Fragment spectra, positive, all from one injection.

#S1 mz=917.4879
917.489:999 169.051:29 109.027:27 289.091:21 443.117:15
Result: C47H74NaO16+; most likely C47H74O16 as [M+Na]+. No structure assigned. This ion alone may not settle the call. Estimated probability 0.74. Retention 6.1 min.
Peak formulas, by exact mass: 917.489 precursor; 289.091 C12H17O8+; 109.027 C6H5O2+

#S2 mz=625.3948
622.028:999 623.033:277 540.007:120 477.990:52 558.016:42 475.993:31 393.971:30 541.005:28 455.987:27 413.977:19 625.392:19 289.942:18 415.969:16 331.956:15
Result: Tentative composition C34H57O10+. The call may need more than this one scan. Much of the strong signal is not assigned to this ion. Retention 6.7 min.

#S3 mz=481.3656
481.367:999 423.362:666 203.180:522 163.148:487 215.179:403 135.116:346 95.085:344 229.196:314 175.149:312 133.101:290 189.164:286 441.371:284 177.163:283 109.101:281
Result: C30H50NaO3+; most likely C30H50O3 as [M+Na]+. No structure assigned. Estimated probability 0.87. Retention 7.3 min.
Peak formulas, by exact mass: 481.367 precursor; 423.362 C30H47O+ (loss of H3NaO2); 229.196 C17H25+; 215.179 C16H23+; 203.180 C15H23+; 189.164 C14H21+; 177.163 C13H21+; 175.149 C13H19+; 163.148 C12H19+; 135.116 C10H15+; 133.101 C10H13+; 109.101 C8H13+; 95.085 C7H11+

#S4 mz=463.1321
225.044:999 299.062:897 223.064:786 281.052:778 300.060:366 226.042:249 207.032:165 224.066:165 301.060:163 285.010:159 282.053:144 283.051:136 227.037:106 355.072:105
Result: Formula: undetermined. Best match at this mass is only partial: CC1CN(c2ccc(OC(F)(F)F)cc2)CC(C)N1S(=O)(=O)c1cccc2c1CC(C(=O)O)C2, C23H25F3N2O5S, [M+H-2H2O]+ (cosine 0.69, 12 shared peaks). Retention 7.8 min.

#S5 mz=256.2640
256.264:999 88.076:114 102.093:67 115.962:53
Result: C16H34NO+; most likely C16H33NO as [M+H]+. No structure assigned. Retention 7.8 min.

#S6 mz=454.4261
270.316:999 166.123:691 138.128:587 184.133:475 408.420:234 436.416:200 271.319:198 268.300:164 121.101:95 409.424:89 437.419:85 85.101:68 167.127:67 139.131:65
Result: [M+H]+ of C28H55NO3; a weak lead is 10-(octadecylamino)-10-oxodecanoic acid, CCCCCCCCCCCCCCCCCCNC(=O)CCCCCCCCC(=O)O or something close to it. Class: Fatty Acyls. Estimated probability 0.69. Retention 9.2 min.
Structure candidates for C28H55NO3 [M+H]+, most likely first: 10-(octadecylamino)-10-oxodecanoic acid, CCCCCCCCCCCCCCCCCCNC(=O)CCCCCCCCC(=O)O: 0.69; something else: 0.31
Peak formulas, by exact mass: 436.416 C28H54NO2+ (loss of H2O); 408.420 C27H54NO+ (loss of CH2O2); 270.316 C18H40N+; 268.300 C18H38N+; 184.133 C10H18NO2+; 166.123 C10H16NO+; 138.128 C9H16N+; 121.101 C9H13+; 85.101 C6H13+

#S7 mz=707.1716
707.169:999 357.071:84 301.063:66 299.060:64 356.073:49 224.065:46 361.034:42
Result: Reads as siloxane background ion. This scan alone may not settle the call. Estimated probability 0.89. Retention 9.4 min.

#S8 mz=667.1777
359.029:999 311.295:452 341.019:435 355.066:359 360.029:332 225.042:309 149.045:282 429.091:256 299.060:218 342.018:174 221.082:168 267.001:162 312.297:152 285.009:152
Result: Reads as siloxane background ion. Estimated probability 0.95. Retention 9.5 min.

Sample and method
Organism: Acinonyx jubatus
MS platform: maXis
This injection: health: unhealthy (liver necrosis syndrome or other condition); treatment: pre-transition diet; material: feces
Title: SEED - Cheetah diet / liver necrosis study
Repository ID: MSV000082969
